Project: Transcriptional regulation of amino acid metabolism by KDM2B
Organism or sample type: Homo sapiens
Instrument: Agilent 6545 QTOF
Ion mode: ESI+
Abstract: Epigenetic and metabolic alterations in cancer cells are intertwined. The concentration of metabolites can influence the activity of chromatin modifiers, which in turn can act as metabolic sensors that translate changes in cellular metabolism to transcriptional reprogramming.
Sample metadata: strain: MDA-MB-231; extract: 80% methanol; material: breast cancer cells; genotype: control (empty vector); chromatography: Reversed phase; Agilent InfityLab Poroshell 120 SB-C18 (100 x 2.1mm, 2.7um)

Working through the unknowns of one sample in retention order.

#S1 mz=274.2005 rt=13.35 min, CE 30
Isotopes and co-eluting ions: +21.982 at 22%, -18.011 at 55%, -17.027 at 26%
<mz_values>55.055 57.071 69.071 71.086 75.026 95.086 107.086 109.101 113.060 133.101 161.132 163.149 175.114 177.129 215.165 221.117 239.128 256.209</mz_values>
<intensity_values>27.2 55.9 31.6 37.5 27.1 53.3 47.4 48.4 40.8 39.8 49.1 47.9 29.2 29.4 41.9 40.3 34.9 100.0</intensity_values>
<ann>"C4H7+" "C4H9+" "C5H9+" "C5H11+" "" "C7H11+" "C8H11+" "C8H13+" "C6H9O2+" "C10H13+" "" "C12H19+" "" "C12H17O+" "C12H23O3+" "" "" ""</ann>
Annotation: Tentative composition C14H28NO4+. (p = 0.79)

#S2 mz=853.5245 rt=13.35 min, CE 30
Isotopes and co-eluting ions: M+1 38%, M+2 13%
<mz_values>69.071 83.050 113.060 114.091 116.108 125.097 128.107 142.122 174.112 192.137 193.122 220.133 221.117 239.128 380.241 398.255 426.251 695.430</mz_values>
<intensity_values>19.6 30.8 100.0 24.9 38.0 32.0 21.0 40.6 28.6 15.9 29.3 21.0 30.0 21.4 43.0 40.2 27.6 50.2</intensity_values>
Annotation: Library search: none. Formula: undetermined. Small ions: 125.097 C8H13O+, 116.108 C6H14NO+, 113.060 C6H9O2+, 83.050 C5H7O+, 69.071 C5H9+.

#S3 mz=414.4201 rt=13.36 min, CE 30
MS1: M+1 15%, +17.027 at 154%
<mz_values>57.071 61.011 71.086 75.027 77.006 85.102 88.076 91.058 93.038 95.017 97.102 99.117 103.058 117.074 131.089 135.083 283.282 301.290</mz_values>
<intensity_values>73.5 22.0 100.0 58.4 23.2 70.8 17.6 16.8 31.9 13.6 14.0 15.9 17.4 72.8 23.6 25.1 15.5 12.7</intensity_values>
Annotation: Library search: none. Formula: undetermined. Small ions: 99.117 C7H15+, 97.102 C7H13+, 88.076 C4H10NO+, 85.102 C6H13+, 71.086 C5H11+.

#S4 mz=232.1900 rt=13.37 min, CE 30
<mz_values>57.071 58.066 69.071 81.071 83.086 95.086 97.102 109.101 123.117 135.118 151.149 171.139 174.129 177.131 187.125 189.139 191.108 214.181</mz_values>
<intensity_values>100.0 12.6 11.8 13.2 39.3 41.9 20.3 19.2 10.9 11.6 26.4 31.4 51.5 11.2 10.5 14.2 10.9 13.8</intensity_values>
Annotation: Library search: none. Formula: undetermined. Mass differences fit H2O to 214.181. Small ions: 171.139 C10H19O2+, 97.102 C7H13+, 83.086 C6H11+, 69.071 C5H9+.

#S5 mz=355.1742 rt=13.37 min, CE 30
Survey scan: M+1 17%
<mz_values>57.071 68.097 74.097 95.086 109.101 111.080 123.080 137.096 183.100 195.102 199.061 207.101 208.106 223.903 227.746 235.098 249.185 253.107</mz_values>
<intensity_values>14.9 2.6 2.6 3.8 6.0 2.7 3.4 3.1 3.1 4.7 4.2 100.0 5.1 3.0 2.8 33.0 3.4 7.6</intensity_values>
<ann>"C4H9+" "" "" "" "C8H13+" "" "" "" "" "C11H15O3+" "C9H11O5+" "C12H15O3+" "" "" "" "C13H15O4+" "" ""</ann>
Annotation: Likely formula C18H26O7 ([M+H]+, ion C18H27O7+). (p = 0.80)

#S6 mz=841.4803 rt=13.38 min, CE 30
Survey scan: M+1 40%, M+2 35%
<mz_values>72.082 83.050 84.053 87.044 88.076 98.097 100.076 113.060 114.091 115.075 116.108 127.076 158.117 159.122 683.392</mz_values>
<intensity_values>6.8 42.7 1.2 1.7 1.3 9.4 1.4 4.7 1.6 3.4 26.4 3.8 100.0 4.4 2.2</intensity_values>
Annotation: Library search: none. Formula: undetermined. Small ions: 116.108 C6H14NO+, 98.097 C6H12N+, 83.050 C5H7O+.

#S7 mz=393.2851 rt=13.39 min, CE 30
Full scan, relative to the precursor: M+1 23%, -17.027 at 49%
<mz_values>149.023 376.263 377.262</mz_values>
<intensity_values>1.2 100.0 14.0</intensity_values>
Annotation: Tentative composition C21H37N4O3+. Another ion of the same compound would help confirm this.

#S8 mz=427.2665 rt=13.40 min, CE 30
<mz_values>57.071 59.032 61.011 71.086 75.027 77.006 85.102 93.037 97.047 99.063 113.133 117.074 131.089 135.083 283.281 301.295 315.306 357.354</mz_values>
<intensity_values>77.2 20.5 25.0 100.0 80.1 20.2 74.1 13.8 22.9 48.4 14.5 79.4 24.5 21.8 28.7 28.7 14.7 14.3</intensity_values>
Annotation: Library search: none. Formula: undetermined. Small ions: 113.133 C8H17+, 85.102 C6H13+, 71.086 C5H11+. The spectrum may be mixed.

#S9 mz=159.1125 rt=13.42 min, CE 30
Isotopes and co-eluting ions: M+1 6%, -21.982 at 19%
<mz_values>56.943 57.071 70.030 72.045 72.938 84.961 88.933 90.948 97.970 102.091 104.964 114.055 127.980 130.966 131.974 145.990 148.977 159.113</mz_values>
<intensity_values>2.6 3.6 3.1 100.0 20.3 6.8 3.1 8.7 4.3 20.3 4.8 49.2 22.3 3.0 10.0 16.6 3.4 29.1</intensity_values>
<ann>"" "" "" "C3H6NO+" "" "" "" "" "" "C5H12NO+" "" "C5H8NO2+" "" "" "" "" "" "C7H15N2O2+ precursor"</ann>
Annotation: [M+H]+ of C7H14N2O2; best candidate, uncertain: N,N-dimethylmorpholine-4-carboxamide, CN(C)C(=O)N1CCOCC1. (p = 0.54).
Possible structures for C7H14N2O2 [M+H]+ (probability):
  N,N-dimethylmorpholine-4-carboxamide, CN(C)C(=O)N1CCOCC1 0.54
  not listed 0.46

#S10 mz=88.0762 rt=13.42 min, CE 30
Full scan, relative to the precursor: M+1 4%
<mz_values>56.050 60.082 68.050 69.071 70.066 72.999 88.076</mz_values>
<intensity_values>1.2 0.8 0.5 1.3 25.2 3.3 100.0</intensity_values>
<ann>"C3H6N+" "" "" "" "C4H8N+" "" "C4H10NO+ precursor"</ann>
Annotation: Composition C4H10NO+; not identified further. (p = 0.92).
Possible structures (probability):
  Diethanolamine, OCCNCCO as [M+H-H2O]+ 0.28
  1,2-dimethylaziridin-2-ol, CN1CC1(C)O as [M+H]+ 0.05
  2-(1-Aziridinyl)ethanol, OCCN1CC1 as [M+H]+ 0.04
  not listed 0.63

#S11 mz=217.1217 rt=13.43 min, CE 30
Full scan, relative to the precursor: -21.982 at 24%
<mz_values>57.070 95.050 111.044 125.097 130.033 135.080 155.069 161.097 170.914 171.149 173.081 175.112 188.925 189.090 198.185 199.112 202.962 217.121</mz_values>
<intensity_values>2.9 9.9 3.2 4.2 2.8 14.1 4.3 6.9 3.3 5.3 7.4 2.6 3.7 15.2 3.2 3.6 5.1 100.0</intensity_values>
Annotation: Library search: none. Formula: undetermined. Mass differences fit H2O to 199.112, C2H2O to 175.112. Small ions: 125.097 C8H13O+, 111.044 C6H7O2+, 95.050 C6H7O+, 57.070 C4H9+.

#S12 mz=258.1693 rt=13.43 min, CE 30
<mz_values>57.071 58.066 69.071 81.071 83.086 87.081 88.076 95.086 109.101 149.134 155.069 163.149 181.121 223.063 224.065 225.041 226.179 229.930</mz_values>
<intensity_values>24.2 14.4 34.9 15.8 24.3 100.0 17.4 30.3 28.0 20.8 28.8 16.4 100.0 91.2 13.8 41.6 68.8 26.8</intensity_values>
<ann>"C4H9+" "" "C5H9+" "C6H9+" "C6H11+" "C5H11O+" "" "C7H11+" "C8H13+" "C11H17+" "" "C12H19+" "" "" "" "" "" ""</ann>
Annotation: Likely formula C13H20O4 ([M+NH4]+, ion C13H24NO4+). (p = 0.90)

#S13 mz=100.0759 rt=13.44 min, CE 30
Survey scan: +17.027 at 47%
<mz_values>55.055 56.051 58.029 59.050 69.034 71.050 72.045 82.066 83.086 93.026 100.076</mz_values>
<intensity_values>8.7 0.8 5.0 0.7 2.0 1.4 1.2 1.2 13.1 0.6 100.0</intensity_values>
<ann>"C4H7+" "C3H6N+" "C2H4NO+" "C3H7O+" "C4H5O+" "C4H7O+" "C3H6NO+" "C5H8N+" "" "" "C5H10NO+ precursor"</ann>
Annotation: Tentative composition C5H10NO+. (p = 0.85)

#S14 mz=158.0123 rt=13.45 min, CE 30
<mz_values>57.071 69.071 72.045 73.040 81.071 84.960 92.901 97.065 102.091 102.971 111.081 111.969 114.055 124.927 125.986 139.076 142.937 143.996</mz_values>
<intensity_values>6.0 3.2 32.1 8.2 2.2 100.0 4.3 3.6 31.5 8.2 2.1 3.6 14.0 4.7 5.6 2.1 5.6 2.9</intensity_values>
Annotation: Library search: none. Formula: undetermined. The spectrum may be mixed.

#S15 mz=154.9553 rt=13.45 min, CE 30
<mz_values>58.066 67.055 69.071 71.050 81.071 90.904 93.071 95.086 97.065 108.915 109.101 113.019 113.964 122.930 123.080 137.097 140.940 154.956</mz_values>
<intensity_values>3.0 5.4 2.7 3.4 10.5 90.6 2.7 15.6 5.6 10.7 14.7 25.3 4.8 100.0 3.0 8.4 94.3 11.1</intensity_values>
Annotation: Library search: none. Formula: undetermined. Mass differences fit CH4O to 122.930, C2H6O to 108.915.

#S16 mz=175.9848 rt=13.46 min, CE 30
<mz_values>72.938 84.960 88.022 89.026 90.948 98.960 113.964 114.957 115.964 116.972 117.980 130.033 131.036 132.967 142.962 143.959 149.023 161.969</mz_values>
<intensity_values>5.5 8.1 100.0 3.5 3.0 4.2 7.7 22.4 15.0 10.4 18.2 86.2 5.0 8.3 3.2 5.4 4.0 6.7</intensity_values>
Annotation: Reads as inorganic or metal-containing ion. (p = 0.80)

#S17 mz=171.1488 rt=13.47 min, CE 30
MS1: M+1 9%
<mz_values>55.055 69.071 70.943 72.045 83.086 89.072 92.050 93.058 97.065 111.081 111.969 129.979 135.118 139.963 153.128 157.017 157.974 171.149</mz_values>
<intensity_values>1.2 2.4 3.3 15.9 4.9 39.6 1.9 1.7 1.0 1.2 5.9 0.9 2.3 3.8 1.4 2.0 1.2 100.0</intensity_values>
<ann>"" "C5H9+" "" "C3H6NO+" "C6H11+" "C3H9N2O+" "C6H6N+" "" "" "" "" "" "" "" "" "" "" "C9H19N2O+ precursor"</ann>
Annotation: [M+H]+ of C9H18N2O; best candidate, uncertain: 3-Cyclohexyl-1,1-dimethylurea, CN(C)C(=O)NC1CCCCC1. (p = 0.63).
Possible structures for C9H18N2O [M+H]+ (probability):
  3-Cyclohexyl-1,1-dimethylurea, CN(C)C(=O)NC1CCCCC1 0.63
  not listed 0.37

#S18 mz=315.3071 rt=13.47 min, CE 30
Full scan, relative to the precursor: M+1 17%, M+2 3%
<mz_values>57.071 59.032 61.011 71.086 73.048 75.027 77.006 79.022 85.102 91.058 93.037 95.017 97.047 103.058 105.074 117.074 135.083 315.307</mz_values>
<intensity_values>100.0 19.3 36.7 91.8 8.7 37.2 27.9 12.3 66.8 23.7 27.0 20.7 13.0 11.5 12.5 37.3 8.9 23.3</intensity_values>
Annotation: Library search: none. Formula: undetermined. Small ions: 85.102 C6H13+, 71.086 C5H11+.

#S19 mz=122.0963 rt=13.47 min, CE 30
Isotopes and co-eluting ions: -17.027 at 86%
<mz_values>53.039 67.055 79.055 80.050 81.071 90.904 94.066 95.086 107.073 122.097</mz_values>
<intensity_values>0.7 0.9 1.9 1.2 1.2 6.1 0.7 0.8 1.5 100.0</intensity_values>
<ann>"C4H5+" "C5H7+" "C6H7+" "C5H6N+" "C6H9+" "" "C6H8N+" "C7H11+" "C7H9N+•" "C8H12N+ precursor"</ann>
Annotation: Likely formula C8H11N ([M+H]+, ion C8H12N+). (p = 0.87).
Possible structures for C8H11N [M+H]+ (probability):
  2,4,6-Trimethylpyridine, Cc1cc(C)nc(C)c1 0.48
  not listed 0.52

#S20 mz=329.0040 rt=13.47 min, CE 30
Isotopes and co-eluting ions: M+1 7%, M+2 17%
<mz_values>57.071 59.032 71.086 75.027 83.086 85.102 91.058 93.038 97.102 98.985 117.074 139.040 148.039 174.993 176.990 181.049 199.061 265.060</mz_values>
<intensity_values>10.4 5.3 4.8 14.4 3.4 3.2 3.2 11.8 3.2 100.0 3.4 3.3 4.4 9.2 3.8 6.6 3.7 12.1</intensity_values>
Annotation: Tentative composition C9H19Cl3O4P+. What was isolated is the M+2 isotope of that ion. (p = 0.70)

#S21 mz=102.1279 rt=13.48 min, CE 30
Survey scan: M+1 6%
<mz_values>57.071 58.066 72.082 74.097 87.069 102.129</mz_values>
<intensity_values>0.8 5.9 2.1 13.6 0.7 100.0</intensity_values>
<ann>"C4H9+" "C3H8N+" "C4H10N+" "C4H12N+" "" "C6H16N+ precursor"</ann>
Annotation: [M+H]+ of C6H15N, probably Triethylamine, CCN(CC)CC. Likely class: Organonitrogen compounds. (p = 0.78).
Possible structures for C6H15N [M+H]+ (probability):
  Triethylamine, CCN(CC)CC 0.78
  not listed 0.22

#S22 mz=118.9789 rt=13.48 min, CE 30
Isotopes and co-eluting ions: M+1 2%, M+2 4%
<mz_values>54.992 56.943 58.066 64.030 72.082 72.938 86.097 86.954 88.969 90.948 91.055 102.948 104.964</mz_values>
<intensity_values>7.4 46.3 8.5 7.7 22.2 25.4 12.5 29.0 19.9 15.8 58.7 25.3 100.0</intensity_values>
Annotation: Reads as inorganic or metal-containing ion. (p = 0.80)

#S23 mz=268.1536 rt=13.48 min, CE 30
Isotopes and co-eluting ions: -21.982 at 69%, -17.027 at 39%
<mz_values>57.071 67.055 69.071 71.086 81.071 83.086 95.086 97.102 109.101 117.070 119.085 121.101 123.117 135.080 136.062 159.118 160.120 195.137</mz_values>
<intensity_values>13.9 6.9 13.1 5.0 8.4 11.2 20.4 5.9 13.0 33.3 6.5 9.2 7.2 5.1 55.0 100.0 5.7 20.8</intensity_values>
<ann>"C4H9+" "C5H7+" "C5H9+" "C5H11+" "C6H9+" "C6H11+" "C7H11+" "C7H13+" "C8H13+" "C9H9+" "C9H11+" "C9H13+" "C9H15+" "C9H11O+" "" "C12H15+" "" ""</ann>
Annotation: Tentative composition C14H22NO4+. (p = 0.81)

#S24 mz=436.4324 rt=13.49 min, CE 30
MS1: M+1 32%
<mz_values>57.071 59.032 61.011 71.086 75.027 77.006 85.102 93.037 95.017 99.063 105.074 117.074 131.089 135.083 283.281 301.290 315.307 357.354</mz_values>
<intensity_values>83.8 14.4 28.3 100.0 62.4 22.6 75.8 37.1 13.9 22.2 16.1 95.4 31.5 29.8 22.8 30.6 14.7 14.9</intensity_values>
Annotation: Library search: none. Formula: undetermined. Small ions: 85.102 C6H13+, 71.086 C5H11+.

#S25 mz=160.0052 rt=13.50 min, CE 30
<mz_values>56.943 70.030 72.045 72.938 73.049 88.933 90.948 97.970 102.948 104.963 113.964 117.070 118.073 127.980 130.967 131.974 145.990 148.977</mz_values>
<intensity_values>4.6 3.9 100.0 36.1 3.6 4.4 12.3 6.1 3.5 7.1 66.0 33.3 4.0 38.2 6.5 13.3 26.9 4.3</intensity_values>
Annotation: Reads as inorganic or metal-containing ion. (p = 0.80)
